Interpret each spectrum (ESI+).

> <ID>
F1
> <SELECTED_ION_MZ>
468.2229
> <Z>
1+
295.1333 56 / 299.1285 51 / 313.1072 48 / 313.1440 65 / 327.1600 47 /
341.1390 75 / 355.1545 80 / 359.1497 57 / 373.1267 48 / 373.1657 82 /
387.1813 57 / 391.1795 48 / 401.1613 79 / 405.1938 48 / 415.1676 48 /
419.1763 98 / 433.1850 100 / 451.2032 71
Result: C23H34NO9+; most likely C23H30O9 as [M+NH4]+. No structure assigned. RT 7.3 min.

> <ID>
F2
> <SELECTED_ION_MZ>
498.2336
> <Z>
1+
255.1024 40 = C16H15O3+ / 255.1382 40 = C17H19O2+ / 265.1227 40 = C18H17O2+ / 283.1331 44 / 297.1490 48 /
311.1284 59 / 325.1438 76 / 343.1548 54 / 353.1390 53 = C21H21O5+ / 357.1707 52 = C21H25O5+ /
371.1498 73 = C21H23O6+ / 385.1653 71 = C22H25O6+ / 389.1617 67 = C21H25O7+ / 403.1787 94 / 413.1531 40 /
431.1724 100 = C23H27O8+ (CH9NO2 lost) / 449.1882 86 / 463.1975 75 = C24H31O9+ (H2O + NH3 lost)
Result: Best ion formula, uncertain: C24H36NO10+. RT 7.4 min.

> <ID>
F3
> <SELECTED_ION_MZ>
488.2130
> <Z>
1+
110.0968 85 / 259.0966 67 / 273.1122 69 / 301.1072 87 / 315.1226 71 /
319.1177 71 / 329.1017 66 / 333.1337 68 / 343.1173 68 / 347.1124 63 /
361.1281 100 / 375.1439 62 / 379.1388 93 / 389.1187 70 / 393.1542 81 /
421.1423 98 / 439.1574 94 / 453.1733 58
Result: Best ion formula, uncertain: C22H34NO11+. RT 7.3 min.

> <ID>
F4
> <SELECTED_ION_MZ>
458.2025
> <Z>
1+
243.1020 51 = C15H15O3+ / 257.1175 51 / 271.0970 57 / 285.1123 58 / 289.1074 52 /
303.1231 73 / 317.1021 47 / 317.1388 55 = C18H21O5+ / 331.1180 81 = C18H19O6+ / 331.1544 51 = C19H23O5+ /
345.1700 47 = C20H25O5+ / 349.1282 69 = C18H21O7+ / 363.1439 90 = C19H23O7+ (C2H9NO3 lost) / 381.1544 50 = C19H25O8+ (C2H7NO2 lost) / 391.1375 71 /
391.1769 58 / 409.1463 100 / 423.1582 60
Result: C21H32NO10+; most likely C21H28O10 as [M+NH4]+. No structure assigned. RT 7.4 min.

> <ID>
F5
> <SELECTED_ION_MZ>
470.2025
269.1179 50 / 283.0968 46 / 283.1331 48 / 315.1228 58 / 315.1595 44 = C19H23O4+ /
325.1439 48 = C20H21O4+ / 329.1390 49 = C19H21O5+ / 343.1176 67 = C19H19O6+ / 343.1548 45 = C20H23O5+ / 357.1706 55 = C21H25O5+ /
361.1284 51 = C19H21O7+ / 375.1431 62 / 375.1816 47 = C21H27O6+ (CH5NO4 lost) / 393.1507 51 / 403.1381 62 /
403.1760 59 / 421.1429 100 / 435.2134 48
Result: C22H32NO10+; most likely C22H28O10 as [M+NH4]+. No structure assigned. RT 7.4 min.

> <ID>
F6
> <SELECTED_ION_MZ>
470.2020
227.1076 59 = C15H15O2+ / 283.0971 64 / 287.1283 53 = C17H19O4+ / 297.1125 55 / 315.1229 90 /
329.1389 58 = C19H21O5+ / 343.1175 80 = C19H19O6+ / 343.1551 57 = C20H23O5+ / 357.1706 66 = C21H25O5+ / 361.1281 70 = C19H21O7+ /
375.1437 100 = C20H23O7+ (C2H9NO3 lost) / 375.1818 56 = C21H27O6+ (CH5NO4 lost) / 393.1532 62 / 403.1377 74 / 403.1765 81 /
421.1434 100 / 435.1529 83 / 435.2061 60
Result: C22H32NO10+; most likely C22H28O10 as [M+NH4]+. No structure assigned. RT 7.3 min.

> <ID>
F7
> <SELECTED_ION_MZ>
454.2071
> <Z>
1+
146.0965 61 / 253.1232 42 / 271.1336 41 = C17H19O3+ / 281.1178 42 / 299.1284 67 /
313.1440 45 = C19H21O4+ / 317.1390 43 = C18H21O5+ / 327.1235 65 = C19H19O5+ / 331.1546 53 = C19H23O5+ / 341.1389 56 = C20H21O5+ /
345.1341 55 = C19H21O6+ / 359.1497 93 = C20H23O6+ (C2H9NO3 lost) / 377.1605 67 = C20H25O7+ (C2H7NO2 lost) / 387.1441 75 = C21H23O7+ (CH9NO2 lost) / 405.1533 100 /
419.1639 86 / 419.2111 43 / 437.1787 64
Result: The ion is C22H32NO9+. RT 7.3 min.

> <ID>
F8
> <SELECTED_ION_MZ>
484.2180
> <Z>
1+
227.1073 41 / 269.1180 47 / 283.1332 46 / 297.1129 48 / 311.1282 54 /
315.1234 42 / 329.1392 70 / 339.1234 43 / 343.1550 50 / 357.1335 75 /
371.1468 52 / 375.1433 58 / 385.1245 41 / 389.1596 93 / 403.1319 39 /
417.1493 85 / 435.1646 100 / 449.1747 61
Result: C23H34NO10+; most likely C23H30O10 as [M+NH4]+. No structure assigned. RT 7.5 min.

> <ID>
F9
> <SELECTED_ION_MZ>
440.1913
285.1127 56 / 285.1490 46 = C18H21O3+ / 299.1285 52 = C18H19O4+ / 313.1439 60 = C19H21O4+ / 317.1390 47 = C18H21O5+ /
327.1599 62 = C20H23O4+ / 331.1180 55 = C18H19O6+ / 345.1334 70 = C19H21O6+ (C2H9NO3 lost) / 345.1708 71 = C20H25O5+ (CH5NO4 lost) / 359.1861 49 /
363.1440 65 = C19H23O7+ (C2H7NO2 lost) / 373.1275 49 / 373.1657 79 / 391.1382 85 / 391.1775 62 /
405.1520 50 / 405.1922 100 / 423.1542 52
Result: C21H30NO9+; most likely C21H26O9 as [M+NH4]+. No structure assigned. RT 7.3 min.

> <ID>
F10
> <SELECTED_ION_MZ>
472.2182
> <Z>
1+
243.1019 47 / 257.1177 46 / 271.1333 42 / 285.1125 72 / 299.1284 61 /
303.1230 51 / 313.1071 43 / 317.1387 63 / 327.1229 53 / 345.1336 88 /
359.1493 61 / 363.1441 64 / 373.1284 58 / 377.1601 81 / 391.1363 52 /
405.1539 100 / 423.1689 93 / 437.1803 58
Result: C22H34NO10+; most likely C22H30O10 as [M+NH4]+. No structure assigned. RT 7.3 min.

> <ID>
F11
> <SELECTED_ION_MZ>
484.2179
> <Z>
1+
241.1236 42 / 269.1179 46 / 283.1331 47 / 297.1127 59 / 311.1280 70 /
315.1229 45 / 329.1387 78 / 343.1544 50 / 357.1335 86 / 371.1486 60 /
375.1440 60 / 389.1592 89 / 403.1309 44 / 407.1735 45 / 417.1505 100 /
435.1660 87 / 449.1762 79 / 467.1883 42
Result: C23H34NO10+; most likely C23H30O10 as [M+NH4]+. No structure assigned. RT 7.3 min.

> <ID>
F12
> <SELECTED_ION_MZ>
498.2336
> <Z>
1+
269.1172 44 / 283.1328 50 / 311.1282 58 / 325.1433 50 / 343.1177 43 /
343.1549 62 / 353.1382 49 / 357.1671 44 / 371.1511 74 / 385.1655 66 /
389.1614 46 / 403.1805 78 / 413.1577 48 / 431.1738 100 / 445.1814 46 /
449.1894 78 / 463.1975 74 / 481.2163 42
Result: C24H36NO10+; most likely C24H32O10 as [M+NH4]+. No structure assigned. RT 7.3 min.

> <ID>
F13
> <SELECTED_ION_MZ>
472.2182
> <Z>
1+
243.1021 49 = C15H15O3+ / 257.1174 60 = C16H17O3+ / 285.1122 68 / 299.1280 66 / 303.1230 54 /
313.1070 53 / 317.1386 77 / 327.1228 56 = C19H19O5+ / 345.1332 97 = C19H21O6+ / 359.1493 52 = C20H23O6+ /
363.1439 73 = C19H23O7+ / 373.1280 54 = C20H21O7+ (C2H13NO3 lost) / 377.1596 99 = C20H25O7+ (C2H9NO3 lost) / 391.1372 54 / 395.1741 51 /
405.1519 100 / 423.1671 100 = C21H27O9+ (CH7NO lost) / 437.1796 76
Result: The ion is C22H34NO10+. RT 7.5 min.

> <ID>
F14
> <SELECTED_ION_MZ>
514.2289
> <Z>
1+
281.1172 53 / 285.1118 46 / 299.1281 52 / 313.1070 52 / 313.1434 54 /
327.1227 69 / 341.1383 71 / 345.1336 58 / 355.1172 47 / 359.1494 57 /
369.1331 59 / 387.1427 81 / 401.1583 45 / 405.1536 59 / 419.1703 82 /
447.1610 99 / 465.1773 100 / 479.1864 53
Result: Best ion formula, uncertain: C24H36NO11+. RT 7.5 min.

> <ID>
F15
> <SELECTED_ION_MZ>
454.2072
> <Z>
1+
257.1173 44 = C16H17O3+ / 285.1129 46 / 299.1285 77 / 313.1440 58 = C19H21O4+ / 317.1394 49 = C18H21O5+ /
327.1230 72 = C19H19O5+ / 341.1385 51 = C20H21O5+ / 341.1757 54 = C21H25O4+ / 345.1336 65 = C19H21O6+ / 359.1497 96 = C20H23O6+ (C2H9NO3 lost) /
373.1629 45 / 377.1601 63 = C20H25O7+ (C2H7NO2 lost) / 387.1438 81 = C21H23O7+ (CH9NO2 lost) / 391.1758 52 = C21H27O7+ (CH5NO2 lost) / 405.1530 100 /
419.1624 87 / 419.2097 58 / 437.1765 72
Result: C22H32NO9+; most likely C22H28O9 as [M+NH4]+. No structure assigned. RT 7.4 min.

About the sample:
Source given for the study: environmental samples
Instrument: Q Exactive
Preparation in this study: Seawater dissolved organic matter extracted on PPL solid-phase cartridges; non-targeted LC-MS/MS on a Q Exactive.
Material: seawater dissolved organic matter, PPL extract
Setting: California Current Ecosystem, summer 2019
Extract: PPL solid-phase extraction
Study: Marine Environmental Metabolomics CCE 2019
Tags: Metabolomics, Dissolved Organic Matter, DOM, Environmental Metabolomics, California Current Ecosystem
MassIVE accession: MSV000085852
